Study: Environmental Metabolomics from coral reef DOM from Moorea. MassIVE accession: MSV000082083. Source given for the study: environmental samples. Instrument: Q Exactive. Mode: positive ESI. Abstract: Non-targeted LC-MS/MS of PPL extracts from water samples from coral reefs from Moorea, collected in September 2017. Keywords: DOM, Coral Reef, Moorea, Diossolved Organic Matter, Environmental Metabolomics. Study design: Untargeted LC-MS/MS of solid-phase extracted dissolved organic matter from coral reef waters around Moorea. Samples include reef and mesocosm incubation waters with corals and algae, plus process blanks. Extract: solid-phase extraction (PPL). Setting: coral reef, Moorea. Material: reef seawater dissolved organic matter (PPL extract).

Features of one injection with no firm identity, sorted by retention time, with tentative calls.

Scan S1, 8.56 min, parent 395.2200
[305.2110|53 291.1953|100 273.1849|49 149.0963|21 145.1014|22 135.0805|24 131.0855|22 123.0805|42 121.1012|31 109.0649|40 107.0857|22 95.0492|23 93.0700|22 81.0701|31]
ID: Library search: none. No confident formula. By mass alone: 149.0963 C10H13O+, 145.1014 C11H13+, 135.0805 C9H11O+, 131.0855 C10H11+, 123.0805 C8H11O+, 121.1012 C9H13+, 109.0649 C7H9O+, 107.0857 C8H11+, 95.0492 C6H7O+, 93.0700 C7H9+, 81.0701 C6H9+.

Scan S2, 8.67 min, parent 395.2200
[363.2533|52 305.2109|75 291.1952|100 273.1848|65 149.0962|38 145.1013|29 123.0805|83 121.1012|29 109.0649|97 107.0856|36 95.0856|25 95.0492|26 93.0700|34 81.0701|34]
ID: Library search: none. No confident formula. By mass alone: 149.0962 C10H13O+, 145.1013 C11H13+, 123.0805 C8H11O+, 121.1012 C9H13+, 109.0649 C7H9O+, 107.0856 C8H11+, 95.0856 C7H11+, 95.0492 C6H7O+, 93.0700 C7H9+, 81.0701 C6H9+.

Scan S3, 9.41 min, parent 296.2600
[278.2476|100(C18H32NO+ loss of H2O) 225.1487|12 165.1275|25(C11H17O+) 123.1168|12(C9H15+) 121.1012|23(C9H13+) 109.1012|19(C8H13+) 107.0855|19(C8H11+) 95.0855|27(C7H11+) 93.0699|17(C7H9+) 86.0601|21(C4H8NO+) 82.0653|18(C5H8N+) 81.0701|31(C6H9+) 80.0497|15(C5H6N+) 79.0544|17(C6H7+)]
ID: Tentatively the lipid SPB 18:3;O2 (C18H33NO2, [M+H]+).

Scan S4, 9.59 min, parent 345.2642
[309.2423|45(C19H33O3+ loss of 2 H2O) 295.2267|45(C18H31O3+ loss of CH6O2) 277.2162|100(C18H29O2+ loss of CH8O3) 165.1277|26(C11H17O+) 149.0963|26(C10H13O+) 147.1171|25(C11H15+) 139.1119|57(C9H15O+) 121.1013|60(C9H13+) 113.0962|52(C7H13O+) 107.0857|29(C8H11+) 95.0856|45(C7H11+) 93.0700|37(C7H9+) 85.1014|44(C6H13+) 81.0701|34(C6H9+)]
ID: Tentatively the lipid FA 18:1;O3 methyl ester (C19H36O5, [M+H]+).

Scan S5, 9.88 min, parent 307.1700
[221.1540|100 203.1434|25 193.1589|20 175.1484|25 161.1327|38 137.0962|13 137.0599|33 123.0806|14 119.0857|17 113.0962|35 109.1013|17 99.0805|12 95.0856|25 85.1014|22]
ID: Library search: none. Candidate ion formulas, none certain: C21H23O2+ (97% of fragment height). Assuming C21H23O2+: fragments: 203.1434 C14H19O+, 175.1484 C13H19+, 161.1327 C12H17+, 137.0962 C9H13O+, 137.0599 C8H9O2+, 123.0806 C8H11O+, 119.0857 C9H11+, 113.0962 C7H13O+, 109.1013 C8H13+, 99.0805 C6H11O+, 95.0856 C7H11+, 85.1014 C6H13+.

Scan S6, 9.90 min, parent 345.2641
[309.2424|54(C19H33O3+ loss of 2 H2O) 277.2163|100(C18H29O2+ loss of CH8O3) 165.1277|31(C11H17O+) 149.0963|26(C10H13O+) 147.1170|31(C11H15+) 139.1119|32(C9H15O+) 131.0857|25(C10H11+) 121.1013|49(C9H13+) 113.0962|65(C7H13O+) 107.0857|31(C8H11+) 95.0856|58(C7H11+) 93.0700|38(C7H9+) 85.1014|39(C6H13+) 81.0702|35(C6H9+)]
ID: Tentatively the lipid FA 18:1;O3 methyl ester (C19H36O5, [M+H]+).

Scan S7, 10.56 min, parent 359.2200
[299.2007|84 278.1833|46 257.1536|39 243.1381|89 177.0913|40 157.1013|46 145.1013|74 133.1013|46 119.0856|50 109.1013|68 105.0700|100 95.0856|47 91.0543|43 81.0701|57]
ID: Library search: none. No confident formula. By mass alone: 157.1013 C12H13+, 145.1013 C11H13+, 133.1013 C10H13+, 119.0856 C9H11+, 109.1013 C8H13+, 105.0700 C8H9+, 95.0856 C7H11+, 91.0543 C7H7+, 81.0701 C6H9+.

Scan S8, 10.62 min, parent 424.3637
[407.3372|42(C22H47O6+ loss of NH3) 406.3476|5 383.2055|4 239.1491|48(C10H23O6+) 195.1228|5(C8H19O5+) 177.1124|15 151.0967|6(C6H15O4+) 133.0860|76 111.1169|5(C8H15+) 99.1169|5(C7H15+) 97.1013|6(C7H13+) 89.0598|100 85.1013|35(C6H13+) 83.0857|4(C6H11+)]
ID: [M+NH4]+ of C22H46O6; probably Laureth-5, CCCCCCCCCCCCOCCOCCOCCOCCOCCO or a near isomer. Class: Organooxygen compounds.
Structure candidates for C22H46O6 [M+NH4]+, most likely first: Laureth-5, CCCCCCCCCCCCOCCOCCOCCOCCOCCO: 81%; not listed: 19%

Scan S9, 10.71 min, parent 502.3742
[485.3480|28(C27H49O7+ loss of NH3) 359.2069|48(C18H31O7+) 295.2265|13(C18H31O3+) 291.2313|38 247.2058|23(C17H27O+) 209.1173|14(C12H17O3+) 177.1126|19 165.0912|45(C10H13O2+) 149.0963|10(C10H13O+) 147.0806|14(C10H11O+) 133.0861|72 121.0649|61(C8H9O+) 89.0599|100 85.1014|24(C6H13+)]
ID: Tentatively CCCCCCCCCc1ccc(OCCOCCOCCOCCOCCOCCO)cc1 or a related isomer (C27H48O7, [M+NH4]+).
Structure candidates for C27H48O7 [M+NH4]+, most likely first: CCCCCCC(C)(C)c1ccc(OCCOCCOCCOCCOCCOCCO)cc1: 21%; CCCCCCCCCc1ccc(OCCOCCOCCOCCOCCOCCO)cc1: 14%; not listed: 65%

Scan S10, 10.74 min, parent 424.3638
[407.3392|8 406.3487|3 267.1439|11 239.1490|11(C10H23O6+) 229.2162|3 177.1128|4 161.0811|7(C7H13O4+) 133.0860|24 117.0547|100(C5H9O3+) 103.0754|5(C5H11O2+) 99.1170|2 89.0598|41 85.1013|18(C6H13+) 83.0858|3]
ID: [M+NH4]+ of C22H46O6; probably Laureth-5, CCCCCCCCCCCCOCCOCCOCCOCCOCCO or a near isomer. Class: Organooxygen compounds.
Structure candidates for C22H46O6 [M+NH4]+, most likely first: Laureth-5, CCCCCCCCCCCCOCCOCCOCCOCCOCCO: 47%; CCCCCCCC(C)CCCOCCOCCOCCOCCOCCO: 4%; CCCCCCC(C)CCCCOCCOCCOCCOCCOCCO: 3%; not listed: 46%

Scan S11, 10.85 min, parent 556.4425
[539.4156|8(C28H59O9+ loss of NH3) 447.3470|3 371.2280|4(C16H35O9+) 301.2736|4(C18H37O3+) 257.2475|8(C16H33O2+) 221.1385|3 177.1122|18(C8H17O4+) 133.0860|54(C6H13O3+) 117.0910|7(C6H13O2+) 111.1169|3 97.1012|4(C7H13+) 89.0598|100(C4H9O2+) 87.0442|5(C4H7O2+) 85.1013|17(C6H13+)]
ID: Tentatively Octaethylene glycol monododecyl ether, CCCCCCCCCCCCOCCOCCOCCOCCOCCOCCOCCOCCO or a related isomer (C28H58O9, [M+NH4]+). Class: Organooxygen compounds.
Structure candidates for C28H58O9 [M+NH4]+, most likely first: Octaethylene glycol monododecyl ether, CCCCCCCCCCCCOCCOCCOCCOCCOCCOCCOCCOCCO: 58%; not listed: 42%

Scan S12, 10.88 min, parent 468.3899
[451.3633|19(C24H51O7+ loss of NH3) 301.2735|3 283.1750|13(C12H27O7+) 257.2476|8(C16H33O2+) 239.1491|3 195.1229|3 177.1123|16 133.0860|51 117.0910|3 111.1169|3 99.1168|3 97.1013|4(C7H13+) 89.0598|100 85.1013|17(C6H13+)]
ID: Likely formula C24H50O7 ([M+NH4]+, ion C24H54NO7+).
Structure candidates for C24H50O7 [M+NH4]+, most likely first: Hexaethylene glycol monododecyl ether, CCCCCCCCCCCCOCCOCCOCCOCCOCCOCCO: 38%; CCCCCCCCCCC(C)OCCOCCOCCOCCOCCOCCO (in silico): 5%; not listed: 57%

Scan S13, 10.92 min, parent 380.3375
[380.3320|44 363.3109|40(C20H43O5+ loss of NH3) 348.2620|2 257.2475|4 195.1229|42(C8H19O5+) 177.1125|11 151.0967|7(C6H15O4+) 133.0860|45 111.1169|3 107.0704|7(C4H11O3+) 99.1171|2 97.1013|3 89.0598|100 85.1013|17(C6H13+)]
ID: [M+NH4]+ of C20H42O5; probably 3,6,9,12-Tetraoxatetracosan-1-ol, CCCCCCCCCCCCOCCOCCOCCOCCO or a near isomer. Class: Organooxygen compounds.
Structure candidates for C20H42O5 [M+NH4]+, most likely first: 3,6,9,12-Tetraoxatetracosan-1-ol, CCCCCCCCCCCCOCCOCCOCCOCCO: 83%; 2-[2-[2-[2-(3-methylundecoxy)ethoxy]ethoxy]ethoxy]ethanol, CCCCCCCCC(C)CCOCCOCCOCCOCCO: 6%; not listed: 11%

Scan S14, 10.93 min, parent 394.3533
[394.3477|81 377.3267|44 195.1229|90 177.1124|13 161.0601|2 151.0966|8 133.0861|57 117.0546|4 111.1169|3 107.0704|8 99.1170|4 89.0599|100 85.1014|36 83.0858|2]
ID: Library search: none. No confident formula. Precursor loses NH3 to 377.3267. By mass alone: 151.0966 C6H15O4+, 133.0861 C6H13O3+, 107.0704 C4H11O3+, 89.0599 C4H9O2+, 85.1014 C6H13+.

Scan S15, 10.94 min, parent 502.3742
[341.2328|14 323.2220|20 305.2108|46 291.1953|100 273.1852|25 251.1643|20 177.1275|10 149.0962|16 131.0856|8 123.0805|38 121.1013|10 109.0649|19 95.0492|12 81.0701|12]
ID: Likely formula C27H48O7 ([M+NH4]+, ion C27H52NO7+). Much of the strong signal is not assigned to this ion.

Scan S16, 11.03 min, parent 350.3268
[333.3001|6(C19H41O4+ loss of NH3) 179.0918|2 151.0966|100(C6H15O4+) 133.0860|17 117.0546|9(C5H9O3+) 107.0703|6(C4H11O3+) 89.0598|81 85.1013|18(C6H13+)]
ID: Tentatively 2-[2-(2-tridecoxyethoxy)ethoxy]ethanol, CCCCCCCCCCCCCOCCOCCOCCO or a related isomer (C19H40O4, [M+NH4]+). Class: Organooxygen compounds.
Structure candidates for C19H40O4 [M+NH4]+, most likely first: 2-[2-(2-tridecoxyethoxy)ethoxy]ethanol, CCCCCCCCCCCCCOCCOCCOCCO: 57%; not listed: 43%

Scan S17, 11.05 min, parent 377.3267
[345.2440|5 336.2419|5 281.1908|6 195.1230|52(C8H19O5+) 177.1124|7 151.0969|10(C6H15O4+) 133.0861|49 121.1014|6(C9H13+) 107.0704|9(C4H11O3+) 105.0701|5(C8H9+) 95.0856|6(C7H11+) 93.0701|5(C7H9+) 89.0599|100 85.1014|11(C6H13+)]
ID: Tentatively 2-[2-[2-(2-tridecoxyethoxy)ethoxy]ethoxy]ethanol, CCCCCCCCCCCCCOCCOCCOCCOCCO or a related isomer (C21H44O5, [M+H]+). Class: Organooxygen compounds.
Structure candidates for C21H44O5 [M+H]+, most likely first: 2-[2-[2-(2-tridecoxyethoxy)ethoxy]ethoxy]ethanol, CCCCCCCCCCCCCOCCOCCOCCOCCO: 60%; not listed: 40%

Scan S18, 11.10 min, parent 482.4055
[465.3790|13(C25H53O7+ loss of NH3) 447.3470|3 283.1752|21(C12H27O7+) 271.2632|3 239.1492|3 195.1228|4 177.1124|15 133.0861|56 117.0913|2 107.0704|3 97.1013|3 89.0599|100 87.0442|2 85.1014|14(C6H13+)]
ID: Likely formula C25H52O7 ([M+NH4]+, ion C25H56NO7+). Class: Organooxygen compounds.
Structure candidates for C25H52O7 [M+NH4]+, most likely first: CCCCCCCCCCCCCOCCOCCOCCOCCOCCOCCO: 27%; CCCCCCCCCCCC(C)OCCOCCOCCOCCOCCOCCO (in silico): 8%; not listed: 65%

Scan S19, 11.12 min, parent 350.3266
[333.3004|12(C19H41O4+ loss of NH3) 234.1575|3 151.0967|79(C6H15O4+) 136.1122|3 133.0861|25 119.0855|4 107.0704|5(C4H11O3+) 93.0701|2 89.0599|100 85.1014|21(C6H13+)]
ID: Tentatively 2-[2-(2-tridecoxyethoxy)ethoxy]ethanol, CCCCCCCCCCCCCOCCOCCOCCO or a related isomer (C19H40O4, [M+NH4]+). Class: Organooxygen compounds.
Structure candidates for C19H40O4 [M+NH4]+, most likely first: 2-[2-(2-tridecoxyethoxy)ethoxy]ethanol, CCCCCCCCCCCCCOCCOCCOCCO: 55%; 2-[2-[2-(11-methyldodecoxy)ethoxy]ethoxy]ethanol, CC(C)CCCCCCCCCCOCCOCCOCCO: 7%; not listed: 38%

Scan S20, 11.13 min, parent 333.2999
[301.2156|9 273.2208|3 151.0966|32(C6H15O4+) 149.0962|3 133.0860|14 107.0704|7(C4H11O3+) 89.0598|100 85.1014|19(C6H13+)]
ID: Tentatively 2-[2-(2-tridecoxyethoxy)ethoxy]ethanol, CCCCCCCCCCCCCOCCOCCOCCO or a related isomer (C19H40O4, [M+H]+). Class: Organooxygen compounds.
Structure candidates for C19H40O4 [M+H]+, most likely first: 2-[2-(2-tridecoxyethoxy)ethoxy]ethanol, CCCCCCCCCCCCCOCCOCCOCCO: 60%; 2-[2-[2-(11-methyldodecoxy)ethoxy]ethoxy]ethanol, CC(C)CCCCCCCCCCOCCOCCOCCO: 4%; not listed: 36%

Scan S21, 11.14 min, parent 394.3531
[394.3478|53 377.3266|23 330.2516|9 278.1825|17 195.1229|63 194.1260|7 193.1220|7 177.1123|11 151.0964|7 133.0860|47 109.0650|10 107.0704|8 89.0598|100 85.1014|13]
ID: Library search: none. No confident formula. Precursor loses NH3 to 377.3266. By mass alone: 151.0964 C6H15O4+, 133.0860 C6H13O3+, 109.0650 C7H9O+, 107.0704 C4H11O3+, 89.0598 C4H9O2+, 85.1014 C6H13+.

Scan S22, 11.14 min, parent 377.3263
[359.2953|100 345.2430|37 331.3002|15 289.2162|49 219.1381|15 195.1224|19(C8H19O5+) 179.1434|19(C12H19O+) 135.0803|13(C9H11O+) 133.1015|14(C10H13+) 133.0860|20 119.0856|16(C9H11+) 107.0856|13(C8H11+) 89.0598|34 81.0701|17(C6H9+)]
ID: Likely formula C21H44O5 ([M+H]+, ion C21H45O5+). This scan alone may not settle the call.
Structure candidates for C21H44O5 [M+H]+, most likely first: 2-[2-[2-(2-tridecoxyethoxy)ethoxy]ethoxy]ethanol, CCCCCCCCCCCCCOCCOCCOCCOCCO: 30%; 2-[2-[2-[2-(11-methyldodecoxy)ethoxy]ethoxy]ethoxy]ethanol, CC(C)CCCCCCCCCCOCCOCCOCCOCCO: 3%; not listed: 67%

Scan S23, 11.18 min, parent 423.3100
[391.2849|64(C24H39O4+ loss of CH4O) 359.2585|9(C23H35O3+ loss of C2H8O2) 305.2104|11 207.1382|40(C13H19O2+) 177.1275|100(C12H17O+) 151.1119|21(C10H15O+) 149.0962|9(C10H13O+) 135.0805|49(C9H11O+) 133.1012|24(C10H13+) 109.1012|9(C8H13+) 109.0650|12(C7H9O+) 107.0858|7(C8H11+) 91.0543|8(C7H7+) 81.0702|10(C6H9+)]
ID: Likely formula C25H42O5 ([M+H]+, ion C25H43O5+).

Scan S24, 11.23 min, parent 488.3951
[309.2422|94 295.2268|21 277.2161|100 217.1438|23(C11H21O4+) 183.1382|17(C11H19O2+) 165.1276|37(C11H17O+) 149.0963|23(C10H13O+) 147.1169|27(C11H15+) 139.1118|37(C9H15O+) 121.1013|43(C9H13+) 113.0962|40(C7H13O+) 95.0856|28(C7H11+) 85.1013|26(C6H13+) 81.0701|22(C6H9+)]
ID: Tentative composition C27H54NO6+. This ion alone may not settle the call.

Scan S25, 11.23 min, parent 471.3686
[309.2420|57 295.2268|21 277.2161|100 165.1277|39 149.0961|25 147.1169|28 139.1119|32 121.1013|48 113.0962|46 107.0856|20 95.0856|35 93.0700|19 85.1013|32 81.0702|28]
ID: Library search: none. Candidate ion formulas, none certain: C27H51O6+ (91% of fragment height). Top candidate: [M+H]+ of C27H50O6. Assuming C27H51O6+: assigned ions: 309.2420 C19H33O3+, 295.2268 C18H31O3+, 165.1277 C11H17O+, 149.0961 C10H13O+, 147.1169 C11H15+, 139.1119 C9H15O+, 121.1013 C9H13+, 113.0962 C7H13O+, 107.0856 C8H11+, 95.0856 C7H11+, 93.0700 C7H9+, 85.1013 C6H13+, 81.0702 C6H9+.

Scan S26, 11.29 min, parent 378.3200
[378.3169|3 346.2451|11 337.2562|3 179.0915|28(C7H15O5+) 147.0653|2 119.0703|6(C5H11O3+) 117.0547|100(C5H9O3+) 107.0703|6(C4H11O3+) 103.0391|3 89.0598|4 87.0443|7(C4H7O2+) 85.1012|4]
ID: Tentatively methyl 2-[2-(2-tridecoxyethoxy)ethoxy]acetate, CCCCCCCCCCCCCOCCOCCOCC(=O)OC or a related isomer (C20H40O5, [M+NH4]+).
Structure candidates for C20H40O5 [M+NH4]+, most likely first: methyl 2-[2-(2-tridecoxyethoxy)ethoxy]acetate, CCCCCCCCCCCCCOCCOCCOCC(=O)OC: 54%; not listed: 46%

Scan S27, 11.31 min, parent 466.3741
[466.3738|2(precursor) 267.1437|11(C11H23O7+) 161.0809|7(C7H13O4+) 133.0859|9 117.0546|100(C5H9O3+) 103.0754|5(C5H11O2+) 89.0598|15 85.1013|7(C6H13+)]
ID: Tentatively CCCCCCCCCCCCCOCCOCCOCCOCCOCC(=O)OC or a related isomer (C24H48O7, [M+NH4]+). Class: Carboxylic acids and derivatives.
Structure candidates for C24H48O7 [M+NH4]+, most likely first: CCCCCCCCCCCCCOCCOCCOCCOCCOCC(=O)OC: 62%; not listed: 38%

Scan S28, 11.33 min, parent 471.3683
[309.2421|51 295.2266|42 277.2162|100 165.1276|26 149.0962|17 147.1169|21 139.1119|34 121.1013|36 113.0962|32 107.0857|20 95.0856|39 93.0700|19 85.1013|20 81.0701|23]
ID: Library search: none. Candidate ion formulas, none certain: C27H51O6+ (90% of fragment height). Top candidate: [M+H]+ of C27H50O6. Assuming C27H51O6+: assigned ions: 309.2421 C19H33O3+, 295.2266 C18H31O3+, 165.1276 C11H17O+, 149.0962 C10H13O+, 147.1169 C11H15+, 139.1119 C9H15O+, 121.1013 C9H13+, 113.0962 C7H13O+, 107.0857 C8H11+, 95.0856 C7H11+, 93.0700 C7H9+, 85.1013 C6H13+, 81.0701 C6H9+.

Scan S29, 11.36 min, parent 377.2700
[377.2657|30(precursor) 345.2798|99 345.2422|100(C22H33O3+ loss of CH4O) 317.2839|26 219.1380|8(C14H19O2+) 191.1434|8(C13H19O+) 179.1436|8(C12H19O+) 135.1170|7(C10H15+) 133.1015|7(C10H13+) 123.0806|9(C8H11O+) 119.0856|8(C9H11+) 107.0856|9(C8H11+) 95.0856|8(C7H11+) 81.0701|8(C6H9+)]
ID: Ion formula C23H37O4+; adduct and structure open. This scan alone may not settle the call.
